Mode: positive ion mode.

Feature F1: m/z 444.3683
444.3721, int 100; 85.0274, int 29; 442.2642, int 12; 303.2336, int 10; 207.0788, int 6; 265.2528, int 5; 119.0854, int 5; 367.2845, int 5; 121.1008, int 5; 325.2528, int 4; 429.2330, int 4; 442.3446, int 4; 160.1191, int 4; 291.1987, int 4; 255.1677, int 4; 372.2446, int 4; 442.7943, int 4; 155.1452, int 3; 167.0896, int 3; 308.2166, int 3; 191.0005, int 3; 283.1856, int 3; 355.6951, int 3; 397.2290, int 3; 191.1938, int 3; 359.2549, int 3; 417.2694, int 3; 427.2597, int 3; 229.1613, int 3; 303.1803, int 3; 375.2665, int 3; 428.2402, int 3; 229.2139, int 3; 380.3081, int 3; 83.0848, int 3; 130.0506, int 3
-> Composition C25H50NO5+; not identified further. A better scan would help confirm this. Eluted at 6.6 min.

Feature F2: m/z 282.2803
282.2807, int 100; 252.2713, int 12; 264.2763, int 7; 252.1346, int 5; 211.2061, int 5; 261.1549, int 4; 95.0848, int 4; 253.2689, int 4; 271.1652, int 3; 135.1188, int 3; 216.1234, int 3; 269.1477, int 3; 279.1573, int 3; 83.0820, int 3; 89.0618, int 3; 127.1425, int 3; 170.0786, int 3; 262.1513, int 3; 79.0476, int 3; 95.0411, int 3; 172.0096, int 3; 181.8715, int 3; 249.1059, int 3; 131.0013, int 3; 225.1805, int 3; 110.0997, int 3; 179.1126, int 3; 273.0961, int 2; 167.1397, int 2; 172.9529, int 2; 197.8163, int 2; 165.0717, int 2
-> Likely formula C18H35NO ([M+H]+, ion C18H36NO+). Eluted at 7.0 min.

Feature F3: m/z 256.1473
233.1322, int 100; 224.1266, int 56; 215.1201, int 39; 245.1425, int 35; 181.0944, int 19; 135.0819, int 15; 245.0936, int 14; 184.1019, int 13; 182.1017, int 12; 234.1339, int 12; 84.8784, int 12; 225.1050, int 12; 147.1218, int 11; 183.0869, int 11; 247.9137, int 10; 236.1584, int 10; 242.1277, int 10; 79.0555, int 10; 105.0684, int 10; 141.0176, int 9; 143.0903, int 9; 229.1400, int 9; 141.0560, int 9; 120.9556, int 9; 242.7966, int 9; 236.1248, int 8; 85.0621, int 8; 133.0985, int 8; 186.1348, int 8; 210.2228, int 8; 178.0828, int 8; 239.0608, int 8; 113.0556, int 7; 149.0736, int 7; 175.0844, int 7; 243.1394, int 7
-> Mass differences fit CH5N to 225.1050. Fragments with one fitting formula: 79.0555 C6H7+. No formula scored well. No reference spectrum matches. Eluted at 6.6 min.

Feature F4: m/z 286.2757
268.2633, int 100 [C17H34NO+ loss of H2O]; 269.2688, int 32; 238.2550, int 20 [C16H32N+ loss of CH4O2]; 284.1680, int 15; 250.2559, int 15 [C17H32N+ loss of 2 H2O]; 251.0967, int 11; 199.0632, int 10; 187.0874, int 9; 271.1262, int 9; 247.0955, int 9; 94.0720, int 8; 258.1376, int 8; 282.1115, int 8; 126.0312, int 8; 207.2130, int 8 [C15H27+ loss of C2H9NO2]; 256.1131, int 8; 257.1600, int 8; 80.0555, int 8; 248.2381, int 8; 279.0573, int 8; 106.0460, int 7; 281.1715, int 7; 133.1035, int 7; 172.9992, int 7; 161.0085, int 6; 183.0888, int 6; 81.0679, int 6; 163.0745, int 6; 276.1604, int 6; 166.9320, int 6; 233.0586, int 6; 251.2599, int 6; 121.1022, int 5 [C9H13+]; 131.9778, int 5; 232.0542, int 5; 239.2647, int 4
-> Likely formula C17H35NO2 ([M+H]+, ion C17H36NO2+). Eluted at 6.6 min.

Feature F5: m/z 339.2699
339.2690, int 100 [precursor]; 321.2580, int 34 [C24H33+ loss of H2O]; 322.2579, int 10; 337.2421, int 6; 279.2176, int 6; 131.0897, int 6; 119.0855, int 5 [C9H11+]; 243.1804, int 5; 319.2424, int 5; 145.1017, int 4 [C11H13+]; 173.1297, int 4; 133.1006, int 4 [C10H13+]; 229.1597, int 4 [C16H21O+]; 211.1517, int 4; 171.1207, int 4; 215.1885, int 4; 281.2257, int 4 [C21H29+ loss of C3H6O]; 134.1066, int 3; 159.1103, int 3; 168.0962, int 3; 227.1770, int 3; 293.2112, int 3; 147.1169, int 3 [C11H15+]; 200.1538, int 3; 194.1140, int 3; 282.2907, int 3; 199.1562, int 3; 229.1866, int 3; 269.2004, int 3; 298.2289, int 3; 216.1830, int 3; 91.0505, int 3; 136.1165, int 3; 161.0974, int 2 [C11H13O+]; 164.1486, int 2; 175.1504, int 2 [C13H19+]
-> Best ion formula, uncertain: C24H35O+. Eluted at 6.9 min.
Ranked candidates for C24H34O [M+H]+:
  CC12CCC3C(CCC4CC(=C5C=CC=C5)CCC43C)C1CCC2O, p=0.06
  C=C1CC2(CC)C(CCC23OCCC3=C)C2CCC3=CCCCC3C12, p=0.06
  not listed, p=0.88

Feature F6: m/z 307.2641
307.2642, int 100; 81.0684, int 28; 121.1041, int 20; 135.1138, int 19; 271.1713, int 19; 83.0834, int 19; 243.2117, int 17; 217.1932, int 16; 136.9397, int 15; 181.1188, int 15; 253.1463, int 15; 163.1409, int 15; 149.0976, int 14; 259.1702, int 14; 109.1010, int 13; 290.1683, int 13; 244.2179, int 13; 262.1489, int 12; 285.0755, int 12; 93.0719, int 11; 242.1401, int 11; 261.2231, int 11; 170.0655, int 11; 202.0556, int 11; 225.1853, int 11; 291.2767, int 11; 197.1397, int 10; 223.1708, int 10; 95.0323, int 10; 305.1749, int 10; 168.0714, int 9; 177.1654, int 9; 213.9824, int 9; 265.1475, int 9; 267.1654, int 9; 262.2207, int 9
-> Composition C20H35O2+; not identified further. A better scan would help confirm this. Eluted at 7.0 min.

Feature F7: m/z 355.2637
355.2649, int 100 [precursor]; 147.1182, int 16 [C11H15+]; 159.1173, int 9 [C12H15+]; 161.1310, int 9; 133.1012, int 8 [C10H13+]; 131.0845, int 8 [C10H11+]; 213.1662, int 8 [C16H21+]; 145.1066, int 8; 313.2179, int 7 [C21H29O2+ loss of C3H6]; 261.1871, int 6 [C17H25O2+ loss of C7H10]; 295.2567, int 6; 160.1247, int 6; 171.1151, int 6; 209.1562, int 6 [C13H21O2+]; 181.1236, int 5 [C11H17O2+]; 227.1763, int 5; 122.1040, int 5; 215.1823, int 5 [C16H23+]; 291.2312, int 5 [C19H31O2+ loss of C5H4]; 167.1132, int 5; 289.2198, int 5 [C19H29O2+ loss of C5H6]; 303.2463, int 5; 289.0800, int 5; 85.0274, int 4 [C4H5O2+]; 322.6666, int 4; 215.1416, int 4 [C15H19O+]; 188.1435, int 4; 259.1661, int 4; 269.1936, int 4 [C19H25O+ loss of C5H10O]; 112.0757, int 4; 128.0570, int 4; 179.1017, int 4; 150.1009, int 4; 160.0874, int 4; 245.2378, int 4; 129.0880, int 3
-> Best ion formula, uncertain: C24H35O2+. Eluted at 6.5 min.

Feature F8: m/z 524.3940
132.1024, int 100 [C6H14NO2+]; 524.3958, int 23 [precursor]; 447.2151, int 10; 86.0943, int 10; 133.1047, int 10; 142.0262, int 9; 357.2800, int 9; 521.3353, int 7; 429.2092, int 6; 239.1654, int 5 [C14H23O3+]; 358.2823, int 5; 179.1521, int 5; 339.1765, int 4; 163.1433, int 4; 487.3477, int 4; 503.3478, int 4; 521.3674, int 4; 366.2991, int 4 [C22H40NO3+]; 521.8305, int 4; 465.2460, int 4; 330.2485, int 4; 522.3314, int 4; 218.1653, int 4; 249.2192, int 4; 236.1787, int 4; 90.0355, int 4; 115.0748, int 4; 135.0135, int 4; 84.0361, int 3; 405.2367, int 3; 227.0985, int 3; 290.2547, int 3; 439.8033, int 3; 505.2304, int 3; 114.0539, int 3; 136.1234, int 3
-> Best ion formula, uncertain: C30H54NO6+. Eluted at 6.9 min.

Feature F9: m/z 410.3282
357.2783, int 100 [C24H37O2+ loss of 2 H2O + NH3]; 358.2846, int 21; 410.3274, int 12 [precursor]; 215.1787, int 11 [C16H23+]; 355.2698, int 10; 375.2878, int 9 [C24H39O3+ loss of H2O + NH3]; 337.2530, int 7; 373.2790, int 7; 135.1151, int 6; 261.1886, int 6; 339.2722, int 6 [C24H35O+ loss of H9NO3]; 408.3147, int 6; 163.1479, int 5 [C12H19+]; 121.1021, int 5 [C9H13+]; 247.1731, int 4; 175.1485, int 4 [C13H19+]; 195.1422, int 4; 133.1040, int 4; 402.2693, int 4; 376.2859, int 4; 147.1173, int 3; 199.1495, int 3; 149.1313, int 3; 157.0978, int 3; 359.2808, int 3; 161.1374, int 3; 203.1816, int 3; 235.1694, int 3; 159.1172, int 3; 243.2113, int 3; 321.2578, int 3; 221.1218, int 3; 221.1633, int 3; 201.1685, int 3; 187.1509, int 3; 403.7784, int 3
-> [M+NH4]+ of C24H40O4; probably ChenoDeoxyCholic acid, CC(CCC(=O)O)C1CCC2C3C(O)CC4CC(O)CCC4(C)C3CCC12C or a near isomer. Likely class: Steroids and steroid derivatives. Eluted at 6.9 min.
Ranked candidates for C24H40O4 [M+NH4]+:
  Deoxycholic acid, CC(CCC(=O)O)C1CCC2C3CCC4CC(O)CCC4(C)C3CC(O)C12C, p=0.30
  ChenoDeoxyCholic acid, CC(CCC(=O)O)C1CCC2C3C(O)CC4CC(O)CCC4(C)C3CCC12C, p=0.09
  Hyodeoxycholic acid, CC(CCC(=O)O)C1CCC2C3CC(O)C4CC(O)CCC4(C)C3CCC12C, p=0.09
  CC(CCC(=O)O)C1CCC2C3CCC4CC(O)CCC4(C)C3C(O)CC12C, p=0.05
  not listed, p=0.47

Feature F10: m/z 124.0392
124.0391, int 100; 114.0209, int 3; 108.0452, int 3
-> Composition C6H6NO2+; not identified further. A better scan would help confirm this. Eluted at 6.6 min.

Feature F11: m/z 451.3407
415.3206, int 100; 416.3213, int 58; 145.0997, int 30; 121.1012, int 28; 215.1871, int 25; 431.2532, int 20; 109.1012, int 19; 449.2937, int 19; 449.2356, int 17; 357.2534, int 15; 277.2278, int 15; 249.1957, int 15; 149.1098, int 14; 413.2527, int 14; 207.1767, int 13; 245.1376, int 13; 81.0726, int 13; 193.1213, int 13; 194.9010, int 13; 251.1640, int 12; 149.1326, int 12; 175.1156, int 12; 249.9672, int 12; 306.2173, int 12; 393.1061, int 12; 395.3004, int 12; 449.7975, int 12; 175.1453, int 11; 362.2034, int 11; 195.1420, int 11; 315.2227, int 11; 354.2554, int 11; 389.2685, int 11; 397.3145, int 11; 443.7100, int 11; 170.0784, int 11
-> Best ion formula, uncertain: C27H47O5+. A better scan would help confirm this. Much of the strong signal is not assigned to this ion. Eluted at 6.8 min.

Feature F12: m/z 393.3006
357.2815, int 100 [C24H37O2+ loss of 2 H2O]; 85.0277, int 46 [C4H5O2+]; 358.2814, int 24; 375.2840, int 22; 127.0759, int 18 [C7H11O2+]; 391.2451, int 17; 209.1610, int 16; 135.1154, int 15; 86.0300, int 14; 346.9186, int 14; 215.1815, int 13 [C16H23+]; 327.6721, int 13; 378.2885, int 13; 135.0804, int 11 [C9H11O+]; 358.3094, int 10; 133.1054, int 10; 146.1060, int 10; 203.1893, int 9; 173.1340, int 9 [C13H17+]; 179.1086, int 9 [C11H15O2+]; 331.2241, int 9; 350.1772, int 9; 362.7686, int 9; 206.0802, int 9; 229.1603, int 9; 109.1015, int 8 [C8H13+]; 143.0706, int 8 [C7H11O3+]; 145.1026, int 8 [C11H13+]; 247.1828, int 8; 95.0839, int 8; 151.1111, int 8 [C10H15O+]; 337.2094, int 8; 261.1859, int 8 [C17H25O2+]; 139.0780, int 7; 275.1984, int 7; 155.0873, int 7 [C12H11+]
-> Best ion formula, uncertain: C24H41O4+. Eluted at 6.9 min.
Ranked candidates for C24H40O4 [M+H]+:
  Hyodeoxycholic acid, CC(CCC(=O)O)C1CCC2C3CC(O)C4CC(O)CCC4(C)C3CCC12C, p=0.07
  ChenoDeoxyCholic acid, CC(CCC(=O)O)C1CCC2C3C(O)CC4CC(O)CCC4(C)C3CCC12C, p=0.04
  Deoxycholic acid, CC(CCC(=O)O)C1CCC2C3CCC4CC(O)CCC4(C)C3CC(O)C12C, p=0.04
  not listed, p=0.85

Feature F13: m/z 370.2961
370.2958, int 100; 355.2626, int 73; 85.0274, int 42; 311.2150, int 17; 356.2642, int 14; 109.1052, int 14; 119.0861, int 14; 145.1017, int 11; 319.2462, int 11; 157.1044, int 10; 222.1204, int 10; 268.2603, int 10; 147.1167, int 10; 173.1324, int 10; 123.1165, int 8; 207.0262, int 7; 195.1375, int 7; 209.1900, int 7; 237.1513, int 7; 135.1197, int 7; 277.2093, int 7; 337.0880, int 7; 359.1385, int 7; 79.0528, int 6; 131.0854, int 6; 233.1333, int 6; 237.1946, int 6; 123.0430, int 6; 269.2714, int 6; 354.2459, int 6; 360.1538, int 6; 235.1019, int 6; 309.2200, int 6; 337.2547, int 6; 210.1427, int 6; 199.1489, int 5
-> Composition C21H40NO4+; not identified further. A better scan would help confirm this. Eluted at 6.7 min.

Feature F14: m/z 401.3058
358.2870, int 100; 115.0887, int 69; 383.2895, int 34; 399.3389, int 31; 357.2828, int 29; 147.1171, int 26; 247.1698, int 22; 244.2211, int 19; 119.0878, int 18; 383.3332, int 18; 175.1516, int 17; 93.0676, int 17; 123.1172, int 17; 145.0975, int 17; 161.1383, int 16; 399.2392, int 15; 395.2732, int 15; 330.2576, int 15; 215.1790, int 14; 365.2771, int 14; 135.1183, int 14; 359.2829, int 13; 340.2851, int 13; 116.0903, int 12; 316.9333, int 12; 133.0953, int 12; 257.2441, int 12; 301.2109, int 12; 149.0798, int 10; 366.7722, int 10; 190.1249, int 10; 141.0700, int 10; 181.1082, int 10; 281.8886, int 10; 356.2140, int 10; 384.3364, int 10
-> Best ion formula, uncertain: C26H41O3+. Eluted at 6.8 min.

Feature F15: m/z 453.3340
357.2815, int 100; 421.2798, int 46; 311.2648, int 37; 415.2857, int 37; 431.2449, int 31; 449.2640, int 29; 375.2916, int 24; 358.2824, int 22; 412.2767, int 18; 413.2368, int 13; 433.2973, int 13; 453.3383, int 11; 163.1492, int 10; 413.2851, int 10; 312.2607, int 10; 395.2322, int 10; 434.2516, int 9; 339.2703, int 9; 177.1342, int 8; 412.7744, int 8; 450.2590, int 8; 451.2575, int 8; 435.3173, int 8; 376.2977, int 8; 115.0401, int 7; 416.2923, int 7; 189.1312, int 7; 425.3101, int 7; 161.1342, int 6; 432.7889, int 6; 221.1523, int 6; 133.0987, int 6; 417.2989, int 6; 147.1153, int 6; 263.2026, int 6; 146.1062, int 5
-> Fragments with one fitting formula: 163.1492 C12H19+. Tentative formulas, best first: C25H45N2O5+ (score 0.11, explains 44%). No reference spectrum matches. Eluted at 7.0 min.

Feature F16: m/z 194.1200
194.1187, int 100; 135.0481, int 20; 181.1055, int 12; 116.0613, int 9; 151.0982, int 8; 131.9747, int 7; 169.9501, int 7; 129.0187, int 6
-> Composition C11H16NO2+; not identified further. A better scan would help confirm this. Eluted at 6.7 min.

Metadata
Species: Mus musculus
MS platform: maXis
Study design: Fecal metabolomics of mice on high-fat or normal chow diet across NAFLD, NASH and HCC models, including knockouts of immune genes (Iga, Cd8a, Rag1) and antibiotic treatment. The design compares immune-deficient mice with wild-type controls and diets.
Method: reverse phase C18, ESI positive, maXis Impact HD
Antibiotics: none
Health: NASH, obese, no IgM
Material: feces
Strain: C57Bl/6
Time: 11 months
Treatment: high-fat diet
Extract: ethanol-water (9:1)
Study: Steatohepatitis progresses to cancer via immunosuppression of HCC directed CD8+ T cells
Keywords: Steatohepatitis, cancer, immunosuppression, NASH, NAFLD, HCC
